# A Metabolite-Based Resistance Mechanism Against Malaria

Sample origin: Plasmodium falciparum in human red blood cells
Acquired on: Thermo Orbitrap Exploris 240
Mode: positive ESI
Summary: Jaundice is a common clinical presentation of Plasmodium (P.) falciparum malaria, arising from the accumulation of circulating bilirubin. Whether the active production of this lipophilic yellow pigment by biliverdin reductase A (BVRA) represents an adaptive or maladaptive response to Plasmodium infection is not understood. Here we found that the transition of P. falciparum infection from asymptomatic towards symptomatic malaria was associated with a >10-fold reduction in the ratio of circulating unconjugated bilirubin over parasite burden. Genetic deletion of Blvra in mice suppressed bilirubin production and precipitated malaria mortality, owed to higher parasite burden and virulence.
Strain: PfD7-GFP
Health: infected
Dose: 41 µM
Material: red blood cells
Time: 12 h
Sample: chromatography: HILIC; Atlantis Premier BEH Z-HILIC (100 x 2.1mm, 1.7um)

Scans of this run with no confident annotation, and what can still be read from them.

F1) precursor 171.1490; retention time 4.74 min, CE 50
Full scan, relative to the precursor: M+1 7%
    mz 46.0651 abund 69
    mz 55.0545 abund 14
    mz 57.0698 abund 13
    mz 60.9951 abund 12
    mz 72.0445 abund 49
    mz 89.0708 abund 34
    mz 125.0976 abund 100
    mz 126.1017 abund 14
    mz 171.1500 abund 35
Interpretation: C9H19N2O+; most likely C9H18N2O as [M+H]+. No structure assigned. Likely class: Organic carbonic acids and derivatives.
Peak assignments: 171.1500 = C9H19N2O+ (precursor) | 89.0708 = C3H9N2O+ (C6H10 lost) | 72.0445 = C3H6NO+ (C6H13N lost) | 57.0698 = C4H9+ | 55.0545 = C4H7+ | 46.0651 = C2H8N+
Candidates for C9H18N2O [M+H]+, with the chance of each: 3-Cyclohexyl-1,1-dimethylurea, CN(C)C(=O)NC1CCCCC1, p=34% | other, p=66%

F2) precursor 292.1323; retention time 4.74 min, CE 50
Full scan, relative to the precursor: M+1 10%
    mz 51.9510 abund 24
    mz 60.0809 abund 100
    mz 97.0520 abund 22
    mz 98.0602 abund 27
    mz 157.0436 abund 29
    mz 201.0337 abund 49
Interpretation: Candidate ion formulas, none certain: C19H18NO2+ (score 0.22, explains 53%). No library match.

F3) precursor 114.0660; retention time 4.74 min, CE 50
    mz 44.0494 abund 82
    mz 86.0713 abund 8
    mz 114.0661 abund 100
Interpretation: [M+H]+ of C4H7N3O, probably Creatinine, CN1CC(=O)NC1=N.
Peak assignments: 114.0661 = C4H8N3O+ (precursor) | 86.0713 = C3H8N3+ (CO lost) | 44.0494 = C2H6N+ (C2H2N2O lost)
Candidates for C4H7N3O [M+H]+, with the chance of each: Creatinine, CN1CC(=O)NC1=N, p=85% | other, p=15%

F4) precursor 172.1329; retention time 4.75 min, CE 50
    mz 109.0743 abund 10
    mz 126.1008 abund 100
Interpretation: The ion is C9H18NO2+. This scan alone may not settle the call. Some main peaks are unassigned, so the spectrum may be mixed. The spectrum may be mixed.

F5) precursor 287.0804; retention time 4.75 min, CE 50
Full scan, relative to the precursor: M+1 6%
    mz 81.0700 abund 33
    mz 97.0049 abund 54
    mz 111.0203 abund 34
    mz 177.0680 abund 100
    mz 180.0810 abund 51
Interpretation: Best ion formula, uncertain: C9H21O6P2+.
Peak assignments: 177.0680 = C7H14O3P+ | 111.0203 = C2H8O3P+ | 97.0049 = CH6O3P+ | 81.0700 = C6H9+
Candidates for C9H20O6P2 [M+H]+, with the chance of each: CCC1(COP(C)(=O)OC)COP(C)(=O)OC1, p=38% | other, p=62%

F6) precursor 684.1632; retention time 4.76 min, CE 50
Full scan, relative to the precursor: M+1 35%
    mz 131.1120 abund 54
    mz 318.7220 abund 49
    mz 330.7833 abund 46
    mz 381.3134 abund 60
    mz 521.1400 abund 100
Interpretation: Likely siloxane background ion. This scan alone may not settle the call.

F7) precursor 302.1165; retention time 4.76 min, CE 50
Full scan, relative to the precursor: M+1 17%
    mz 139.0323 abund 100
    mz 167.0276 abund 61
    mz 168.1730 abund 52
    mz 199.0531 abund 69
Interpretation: Best ion formula, uncertain: C12H20N3O4S+.
Peak assignments: 199.0531 = C8H11N2O2S+ | 167.0276 = C7H7N2OS+ | 139.0323 = C6H7N2S+

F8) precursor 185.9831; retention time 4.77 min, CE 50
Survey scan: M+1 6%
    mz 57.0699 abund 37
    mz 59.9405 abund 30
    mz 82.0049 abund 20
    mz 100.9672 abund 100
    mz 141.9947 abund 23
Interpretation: Likely inorganic or metal-containing ion. This scan alone may not settle the call.

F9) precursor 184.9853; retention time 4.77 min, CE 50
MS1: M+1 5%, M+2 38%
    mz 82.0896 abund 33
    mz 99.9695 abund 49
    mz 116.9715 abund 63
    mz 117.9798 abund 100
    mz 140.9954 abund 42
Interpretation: Likely inorganic or metal-containing ion.

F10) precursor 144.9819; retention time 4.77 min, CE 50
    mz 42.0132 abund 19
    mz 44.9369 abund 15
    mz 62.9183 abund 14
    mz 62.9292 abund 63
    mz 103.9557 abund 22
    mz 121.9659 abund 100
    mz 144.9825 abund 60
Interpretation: Likely inorganic or metal-containing ion. This scan alone may not settle the call.

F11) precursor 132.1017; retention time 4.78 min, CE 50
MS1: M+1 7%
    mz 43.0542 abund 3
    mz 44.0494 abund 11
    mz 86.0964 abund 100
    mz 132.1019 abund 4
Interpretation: [M+H]+ of C6H13NO2; probably Leucine, CC(C)CC(N)C(=O)O or a near isomer. Likely class: Carboxylic acids and derivatives.
Peak assignments: 132.1019 = C6H14NO2+ (precursor) | 86.0964 = C5H12N+ (CH2O2 lost) | 44.0494 = C2H6N+ (C4H8O2 lost)
Candidates for C6H13NO2 [M+H]+, with the chance of each: Leucine, CC(C)CC(N)C(=O)O, p=82% | other, p=18%

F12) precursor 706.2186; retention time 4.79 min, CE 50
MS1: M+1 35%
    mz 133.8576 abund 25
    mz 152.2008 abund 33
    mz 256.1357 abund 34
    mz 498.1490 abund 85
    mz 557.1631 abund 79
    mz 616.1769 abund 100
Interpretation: Candidate ion formulas, none certain: C37H37N3NaO8S+ (score 0.14, explains 76%). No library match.

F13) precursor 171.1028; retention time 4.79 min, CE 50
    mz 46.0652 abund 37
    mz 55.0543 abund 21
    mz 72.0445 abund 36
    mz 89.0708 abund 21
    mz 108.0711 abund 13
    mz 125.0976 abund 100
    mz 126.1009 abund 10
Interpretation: Precursor loses CH2O2 to 125.0976. No confident formula. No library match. The spectrum may be mixed.

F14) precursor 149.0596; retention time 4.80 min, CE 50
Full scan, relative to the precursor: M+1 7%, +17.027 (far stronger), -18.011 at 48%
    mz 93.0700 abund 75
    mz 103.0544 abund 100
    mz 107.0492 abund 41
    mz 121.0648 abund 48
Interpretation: C9H9O2+; most likely C9H8O2 as [M+H]+. No structure assigned.
Peak assignments: 121.0648 = C8H9O+ (CO lost) | 107.0492 = C7H7O+ (C2H2O lost) | 103.0544 = C8H7+ (CH2O2 lost) | 93.0700 = C7H9+ (C2O2 lost)

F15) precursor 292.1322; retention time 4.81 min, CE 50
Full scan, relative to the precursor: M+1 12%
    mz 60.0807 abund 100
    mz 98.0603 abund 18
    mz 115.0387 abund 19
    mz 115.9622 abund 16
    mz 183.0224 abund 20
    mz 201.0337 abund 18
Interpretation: Candidate ion formulas, none certain: C11H22N3O4S+ (score 0.31, explains 59%); C19H18NO2+ (score 0.16, explains 46%). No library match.

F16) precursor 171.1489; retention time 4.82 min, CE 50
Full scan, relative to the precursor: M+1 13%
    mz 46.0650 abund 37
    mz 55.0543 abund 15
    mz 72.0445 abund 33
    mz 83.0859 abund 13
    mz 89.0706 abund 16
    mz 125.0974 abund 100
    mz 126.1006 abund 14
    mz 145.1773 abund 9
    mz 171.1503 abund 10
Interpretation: C9H19N2O+; most likely C9H18N2O as [M+H]+. No structure assigned. Likely class: Organic carbonic acids and derivatives.
Peak assignments: 171.1503 = C9H19N2O+ (precursor) | 89.0706 = C3H9N2O+ (C6H10 lost) | 83.0859 = C6H11+ (C3H8N2O lost) | 72.0445 = C3H6NO+ (C6H13N lost) | 55.0543 = C4H7+ | 46.0650 = C2H8N+
Candidates for C9H18N2O [M+H]+, with the chance of each: 3-Cyclohexyl-1,1-dimethylurea, CN(C)C(=O)NC1CCCCC1, p=34% | other, p=66%

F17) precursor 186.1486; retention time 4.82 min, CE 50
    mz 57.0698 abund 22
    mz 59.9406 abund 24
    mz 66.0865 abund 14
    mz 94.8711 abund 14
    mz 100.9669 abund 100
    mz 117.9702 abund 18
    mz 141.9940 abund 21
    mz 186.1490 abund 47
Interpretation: Best ion formula, uncertain: C10H20NO2+. Some main peaks are unassigned, so the spectrum may be mixed. The spectrum may be mixed.

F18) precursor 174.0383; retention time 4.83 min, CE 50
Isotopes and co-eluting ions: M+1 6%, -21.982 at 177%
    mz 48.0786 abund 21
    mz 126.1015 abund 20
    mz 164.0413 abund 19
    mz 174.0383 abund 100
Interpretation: The ion is C5H5N5NaO+. Another ion of the same compound would help confirm this.

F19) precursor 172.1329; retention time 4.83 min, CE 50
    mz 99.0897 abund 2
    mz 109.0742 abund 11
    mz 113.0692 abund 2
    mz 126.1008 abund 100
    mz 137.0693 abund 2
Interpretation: The ion is C9H18NO2+. This scan alone may not settle the call. Some main peaks are unassigned, so the spectrum may be mixed. The spectrum may be mixed.

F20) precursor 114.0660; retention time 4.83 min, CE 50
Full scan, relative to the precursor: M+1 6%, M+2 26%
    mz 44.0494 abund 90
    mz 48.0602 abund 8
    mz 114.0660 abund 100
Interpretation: C4H8N3O+; most likely C4H7N3O as [M+H]+. No structure assigned. This scan alone may not settle the call.
Peak assignments: 114.0660 = C4H8N3O+ (precursor) | 44.0494 = C2H6N+ (C2H2N2O lost)
Candidates for C4H7N3O [M+H]+, with the chance of each: Creatinine, CN1CC(=O)NC1=N, p=33% | other, p=67%

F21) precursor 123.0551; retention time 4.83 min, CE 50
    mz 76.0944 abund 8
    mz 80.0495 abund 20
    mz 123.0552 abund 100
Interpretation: C6H7N2O+; most likely C6H6N2O as [M+H]+. No structure assigned. This scan alone may not settle the call.
Peak assignments: 123.0552 = C6H7N2O+ (precursor) | 80.0495 = C5H6N+ (HNCO lost)
Candidates for C6H6N2O [M+H]+, with the chance of each: Nicotinamide, NC(=O)c1cccnc1, p=39% | Isonicotinamide, NC(=O)c1ccncc1, p=9% | 4H-pyrrolo[1,2-e][1,2,5]oxadiazine, C1=NOc2cccn2C1, p=5% | other, p=47%

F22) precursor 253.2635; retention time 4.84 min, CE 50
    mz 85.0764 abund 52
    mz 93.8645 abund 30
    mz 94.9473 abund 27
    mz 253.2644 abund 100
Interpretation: Best ion formula, uncertain: C16H33N2+.
